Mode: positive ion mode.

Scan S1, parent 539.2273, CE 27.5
503.207	9	C30H31O7+ (2 H2O lost)
450.169	9
432.157	15	C26H24O6+•
371.149	11	C21H23O6+
295.097	19	C18H15O4+
283.096	34	C17H15O4+
264.078	9
255.102	13	C16H15O3+
240.078	9
198.149	9
170.155	8
163.075	18	C10H11O2+
137.060	100	C8H9O2+
131.049	10	C9H7O+
Interpretation: Ion C30H35O9+, likely [M+H]+ of C30H34O9; structure open. Confidence 0.71.

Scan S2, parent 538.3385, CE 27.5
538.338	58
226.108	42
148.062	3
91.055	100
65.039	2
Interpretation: Small ions: 91.055 C7H7+.

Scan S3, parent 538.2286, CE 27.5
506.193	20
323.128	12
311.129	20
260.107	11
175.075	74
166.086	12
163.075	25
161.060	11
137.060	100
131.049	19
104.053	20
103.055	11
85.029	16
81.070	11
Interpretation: Small ions: 131.049 C9H7O+, 103.055 C8H7+, 85.029 C4H5O2+, 81.070 C6H9+. Formula candidates: C27H40NO6S2+, score 0.35.

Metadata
Source given for the study: Passiflora edulis
Acquired on: Q Exactive
Dataset: Reference metabolome of Passiflora edulis, several tissues, redundant spectra removed
